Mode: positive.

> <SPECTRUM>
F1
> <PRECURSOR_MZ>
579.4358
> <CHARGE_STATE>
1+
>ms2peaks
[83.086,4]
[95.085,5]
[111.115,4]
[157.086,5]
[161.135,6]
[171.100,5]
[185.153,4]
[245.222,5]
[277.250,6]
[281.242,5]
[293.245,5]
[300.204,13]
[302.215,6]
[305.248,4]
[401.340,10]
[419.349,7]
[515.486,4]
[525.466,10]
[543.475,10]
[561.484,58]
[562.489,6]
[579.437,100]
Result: Fragments with one fitting formula: 83.086 C6H11+. No confident formula. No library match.

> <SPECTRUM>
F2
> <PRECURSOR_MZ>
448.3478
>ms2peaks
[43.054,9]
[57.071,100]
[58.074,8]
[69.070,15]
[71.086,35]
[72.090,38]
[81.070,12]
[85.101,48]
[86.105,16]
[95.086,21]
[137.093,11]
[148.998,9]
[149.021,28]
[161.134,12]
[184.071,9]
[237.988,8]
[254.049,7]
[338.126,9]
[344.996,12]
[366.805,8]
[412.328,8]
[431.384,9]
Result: Fragments with one fitting formula: 95.086 C7H11+, 85.101 C6H13+, 81.070 C6H9+, 71.086 C5H11+, 69.070 C5H9+, 43.054 C3H7+. No confident formula. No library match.

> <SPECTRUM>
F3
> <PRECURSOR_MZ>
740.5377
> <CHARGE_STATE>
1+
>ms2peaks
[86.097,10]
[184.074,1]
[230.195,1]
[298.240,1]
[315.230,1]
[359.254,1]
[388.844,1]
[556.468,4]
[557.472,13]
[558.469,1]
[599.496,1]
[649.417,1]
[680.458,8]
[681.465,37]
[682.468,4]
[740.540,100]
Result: Precursor loses C3H9N to 681.465. Fragments with one fitting formula: 86.097 C5H12N+. No confident formula. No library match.

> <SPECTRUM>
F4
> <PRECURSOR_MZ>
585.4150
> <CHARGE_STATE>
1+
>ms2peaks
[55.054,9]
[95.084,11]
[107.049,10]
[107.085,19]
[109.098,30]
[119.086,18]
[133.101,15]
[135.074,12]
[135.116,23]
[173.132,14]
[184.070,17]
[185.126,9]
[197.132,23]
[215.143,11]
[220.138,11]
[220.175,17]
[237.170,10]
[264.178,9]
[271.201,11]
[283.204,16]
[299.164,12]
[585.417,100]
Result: Fragments with one fitting formula: 173.132 C13H17+, 133.101 C10H13+, 119.086 C9H11+, 107.085 C8H11+, 55.054 C4H7+. No confident formula. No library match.

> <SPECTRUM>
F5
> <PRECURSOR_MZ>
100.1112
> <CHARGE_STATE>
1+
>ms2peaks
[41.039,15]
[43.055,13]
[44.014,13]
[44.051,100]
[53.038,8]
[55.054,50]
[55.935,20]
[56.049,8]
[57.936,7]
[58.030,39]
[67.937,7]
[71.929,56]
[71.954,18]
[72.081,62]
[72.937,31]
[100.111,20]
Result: Ion C6H14N+, likely [M+H]+ of C6H13N; structure open.

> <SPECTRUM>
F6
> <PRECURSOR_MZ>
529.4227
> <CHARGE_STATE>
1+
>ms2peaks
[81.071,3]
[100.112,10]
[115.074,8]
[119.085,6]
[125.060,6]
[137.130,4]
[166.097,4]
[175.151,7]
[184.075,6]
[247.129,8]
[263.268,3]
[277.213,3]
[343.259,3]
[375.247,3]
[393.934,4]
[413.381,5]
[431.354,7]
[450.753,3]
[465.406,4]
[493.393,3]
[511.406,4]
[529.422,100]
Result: Precursor loses CH2O2 + H2O to 465.406. Fragments with one fitting formula: 119.085 C9H11+, 100.112 C6H14N+, 81.071 C6H9+. Tentative formulas, best first: C29H57N2O6+ (67% of fragment height). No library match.

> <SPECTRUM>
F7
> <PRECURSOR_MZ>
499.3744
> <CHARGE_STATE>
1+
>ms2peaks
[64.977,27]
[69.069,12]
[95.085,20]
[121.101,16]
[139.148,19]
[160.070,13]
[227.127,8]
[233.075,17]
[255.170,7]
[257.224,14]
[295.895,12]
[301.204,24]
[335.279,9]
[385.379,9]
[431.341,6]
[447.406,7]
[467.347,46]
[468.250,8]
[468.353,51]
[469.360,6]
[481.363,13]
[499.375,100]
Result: Precursor loses H2O to 481.363, CH4O to 467.347. Fragments with one fitting formula: 139.148 C10H19+, 121.101 C9H13+. No confident formula. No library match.

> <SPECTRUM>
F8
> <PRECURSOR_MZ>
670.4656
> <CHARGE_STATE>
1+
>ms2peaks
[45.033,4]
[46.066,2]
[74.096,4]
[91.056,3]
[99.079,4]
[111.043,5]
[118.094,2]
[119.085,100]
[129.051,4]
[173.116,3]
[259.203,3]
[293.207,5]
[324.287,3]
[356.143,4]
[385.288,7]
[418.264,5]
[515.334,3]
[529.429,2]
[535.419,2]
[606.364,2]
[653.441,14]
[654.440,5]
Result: Precursor loses NH3 to 653.441. Fragments with one fitting formula: 119.085 C9H11+. No confident formula. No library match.

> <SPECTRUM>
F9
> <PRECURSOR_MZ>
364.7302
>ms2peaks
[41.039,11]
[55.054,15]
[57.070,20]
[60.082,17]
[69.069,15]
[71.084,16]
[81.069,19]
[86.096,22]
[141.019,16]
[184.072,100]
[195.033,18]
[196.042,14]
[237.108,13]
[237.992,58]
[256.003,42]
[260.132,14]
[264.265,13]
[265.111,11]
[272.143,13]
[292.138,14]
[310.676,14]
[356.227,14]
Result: Fragments with one fitting formula: 86.096 C5H12N+, 81.069 C6H9+, 71.084 C5H11+, 69.069 C5H9+, 60.082 C3H10N+, 57.070 C4H9+, 55.054 C4H7+, 41.039 C3H5+. No confident formula. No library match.

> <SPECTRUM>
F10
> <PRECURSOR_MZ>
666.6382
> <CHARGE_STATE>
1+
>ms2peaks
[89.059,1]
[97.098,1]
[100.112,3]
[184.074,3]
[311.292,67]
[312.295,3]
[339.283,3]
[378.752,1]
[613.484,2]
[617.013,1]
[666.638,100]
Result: Ion C42H84NO4+, likely [M]+ of C42H84NO4; structure open. Likely class: Fatty Acyls. This scan alone may not settle the call. Confidence 0.72.
Peak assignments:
- 311.292 C20H39O2+
- 666.638 C42H84NO4+ precursor
Ranked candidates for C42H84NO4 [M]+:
- dimethylbis[2-(octadecanoyloxy)ethyl]azanium, CCCCCCCCCCCCCCCCCC(=O)OCC[N+](C)(C)CCOC(=O)CCCCCCCCCCCCCCCCC 0.36
- none of these 0.64

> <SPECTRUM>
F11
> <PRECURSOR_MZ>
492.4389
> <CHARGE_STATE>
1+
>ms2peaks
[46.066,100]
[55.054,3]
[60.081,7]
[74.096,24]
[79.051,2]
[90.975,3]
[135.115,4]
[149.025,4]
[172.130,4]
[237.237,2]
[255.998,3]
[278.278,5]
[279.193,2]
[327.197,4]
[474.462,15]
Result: Best ion formula, uncertain: C31H58NO3+. The call may need more than this one scan. Confidence 0.53.

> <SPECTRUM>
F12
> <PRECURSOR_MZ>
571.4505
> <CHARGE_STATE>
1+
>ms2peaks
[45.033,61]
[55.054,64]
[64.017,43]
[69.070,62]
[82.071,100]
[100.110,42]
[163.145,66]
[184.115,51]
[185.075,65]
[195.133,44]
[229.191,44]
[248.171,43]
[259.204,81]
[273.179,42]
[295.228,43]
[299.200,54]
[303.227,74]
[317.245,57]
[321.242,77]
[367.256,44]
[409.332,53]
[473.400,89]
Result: Fragments with one fitting formula: 69.070 C5H9+, 55.054 C4H7+, 45.033 C2H5O+. No confident formula. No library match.

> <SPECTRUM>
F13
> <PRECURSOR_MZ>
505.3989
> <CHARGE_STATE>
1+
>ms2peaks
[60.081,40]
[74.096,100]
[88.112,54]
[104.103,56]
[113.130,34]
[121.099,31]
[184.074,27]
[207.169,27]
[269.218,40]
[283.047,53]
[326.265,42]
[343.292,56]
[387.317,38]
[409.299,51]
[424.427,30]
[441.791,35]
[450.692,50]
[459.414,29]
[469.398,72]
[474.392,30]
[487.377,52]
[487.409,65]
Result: Fragments with one fitting formula: 88.112 C5H14N+, 74.096 C4H12N+, 60.081 C3H10N+. No confident formula. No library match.

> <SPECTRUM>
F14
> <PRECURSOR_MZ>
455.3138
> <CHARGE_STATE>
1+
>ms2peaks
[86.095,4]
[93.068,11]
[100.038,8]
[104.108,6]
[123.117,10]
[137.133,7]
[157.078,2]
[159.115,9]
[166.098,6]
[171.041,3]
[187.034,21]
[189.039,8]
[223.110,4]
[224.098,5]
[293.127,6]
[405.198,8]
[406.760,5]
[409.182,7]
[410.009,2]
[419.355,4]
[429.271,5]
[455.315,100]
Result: Fragments with one fitting formula: 137.133 C10H17+, 123.117 C9H15+. No confident formula. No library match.

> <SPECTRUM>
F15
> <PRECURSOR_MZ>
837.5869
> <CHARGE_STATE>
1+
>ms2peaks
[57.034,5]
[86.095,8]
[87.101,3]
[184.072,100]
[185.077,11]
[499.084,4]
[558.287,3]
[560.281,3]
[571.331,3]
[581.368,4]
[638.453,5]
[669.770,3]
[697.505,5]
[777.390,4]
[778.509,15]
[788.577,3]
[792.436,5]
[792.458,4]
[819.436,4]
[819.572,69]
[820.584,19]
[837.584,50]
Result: Precursor loses H2O to 819.572, C3H9N to 778.509. Fragments with one fitting formula: 86.095 C5H12N+. No confident formula. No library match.

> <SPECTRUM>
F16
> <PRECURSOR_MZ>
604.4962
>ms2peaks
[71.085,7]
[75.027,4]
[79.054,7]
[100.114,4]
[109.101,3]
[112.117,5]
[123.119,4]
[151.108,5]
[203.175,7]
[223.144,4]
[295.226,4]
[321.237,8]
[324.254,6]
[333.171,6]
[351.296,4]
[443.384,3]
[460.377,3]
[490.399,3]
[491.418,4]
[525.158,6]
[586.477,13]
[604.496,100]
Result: Fragments with one fitting formula: 109.101 C8H13+, 79.054 C6H7+, 71.085 C5H11+. No confident formula. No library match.

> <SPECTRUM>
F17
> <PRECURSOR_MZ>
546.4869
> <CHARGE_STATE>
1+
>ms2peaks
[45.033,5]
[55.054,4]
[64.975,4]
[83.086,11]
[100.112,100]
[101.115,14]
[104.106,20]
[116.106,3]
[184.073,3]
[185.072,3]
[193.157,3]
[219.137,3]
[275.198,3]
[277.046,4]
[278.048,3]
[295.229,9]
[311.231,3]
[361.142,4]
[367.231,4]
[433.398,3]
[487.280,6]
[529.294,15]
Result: Fragments with one fitting formula: 104.106 C5H14NO+, 100.112 C6H14N+, 83.086 C6H11+, 45.033 C2H5O+. Possible markers: 104.106 (choline). No confident formula. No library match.

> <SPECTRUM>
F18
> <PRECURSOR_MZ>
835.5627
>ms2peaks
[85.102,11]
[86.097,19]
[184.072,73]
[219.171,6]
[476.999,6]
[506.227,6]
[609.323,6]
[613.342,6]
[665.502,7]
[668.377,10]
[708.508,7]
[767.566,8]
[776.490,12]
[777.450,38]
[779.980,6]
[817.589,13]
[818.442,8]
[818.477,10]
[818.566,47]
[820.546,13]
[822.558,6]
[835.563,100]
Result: Best ion formula, uncertain: C46H80N2O9P+. Confidence 0.57.
Peak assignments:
- 85.102 C6H13+
- 86.097 C5H12N+
- 184.072 C5H15NO4P+
- 219.171 C10H23N2O3+
- 506.227 C26H37NO7P+
- 668.377 C34H57N2O9P+•
- 776.490 C43H71NO9P+ (C3H9N lost)
- 835.563 C46H80N2O9P+ precursor

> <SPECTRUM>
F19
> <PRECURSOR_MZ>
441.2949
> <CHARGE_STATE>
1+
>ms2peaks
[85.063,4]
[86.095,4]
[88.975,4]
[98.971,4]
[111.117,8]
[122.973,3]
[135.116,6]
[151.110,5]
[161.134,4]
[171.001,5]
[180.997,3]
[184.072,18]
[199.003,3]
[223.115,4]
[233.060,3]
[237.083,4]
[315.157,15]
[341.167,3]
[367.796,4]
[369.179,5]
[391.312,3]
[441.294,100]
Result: Fragments with one fitting formula: 135.116 C10H15+, 111.117 C8H15+, 86.095 C5H12N+. No confident formula. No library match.

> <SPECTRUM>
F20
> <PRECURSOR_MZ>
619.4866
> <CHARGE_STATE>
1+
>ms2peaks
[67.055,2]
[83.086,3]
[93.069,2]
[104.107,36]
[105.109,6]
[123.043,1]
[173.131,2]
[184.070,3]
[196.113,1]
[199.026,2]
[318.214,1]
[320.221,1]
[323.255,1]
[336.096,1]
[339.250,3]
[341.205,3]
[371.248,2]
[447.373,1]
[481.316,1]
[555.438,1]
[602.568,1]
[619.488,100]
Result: Fragments with one fitting formula: 104.107 C5H14NO+, 83.086 C6H11+. Possible markers: 104.107 (choline). No confident formula. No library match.

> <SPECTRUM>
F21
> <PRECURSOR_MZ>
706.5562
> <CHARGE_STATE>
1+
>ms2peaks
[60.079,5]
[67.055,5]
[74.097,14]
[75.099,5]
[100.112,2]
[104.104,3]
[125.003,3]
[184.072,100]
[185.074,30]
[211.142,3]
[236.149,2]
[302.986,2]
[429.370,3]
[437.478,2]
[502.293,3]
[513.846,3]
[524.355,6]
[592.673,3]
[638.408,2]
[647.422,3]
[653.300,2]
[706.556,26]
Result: Fragments with one fitting formula: 74.097 C4H12N+, 67.055 C5H7+. No confident formula. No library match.

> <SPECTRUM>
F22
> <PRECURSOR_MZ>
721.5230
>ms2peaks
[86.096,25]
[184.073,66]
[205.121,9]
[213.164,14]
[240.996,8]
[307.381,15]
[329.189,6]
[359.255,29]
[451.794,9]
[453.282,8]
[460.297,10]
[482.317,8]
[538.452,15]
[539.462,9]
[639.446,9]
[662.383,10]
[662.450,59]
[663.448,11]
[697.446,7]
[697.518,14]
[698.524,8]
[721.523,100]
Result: Composition C39H75N2NaO6P+; not identified further. Likely class: Sphingolipids. This scan alone may not settle the call. Confidence 0.91.
Peak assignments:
- 86.096 C5H12N+
- 213.164 C16H21+
- 453.282 C22H43N2NaO4P+
- 460.297 C25H44NNaO3P+
- 482.317 C27H47O5P+•
- 662.450 C36H66NNaO6P+ (C3H9N lost)
- 663.448 C35H65N2NaO6P+ (C4H10 lost)
- 721.523 C39H75N2NaO6P+ precursor

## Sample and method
Species: Homo sapiens
Instrument: 6545 Q-TOF LC/MS
Study: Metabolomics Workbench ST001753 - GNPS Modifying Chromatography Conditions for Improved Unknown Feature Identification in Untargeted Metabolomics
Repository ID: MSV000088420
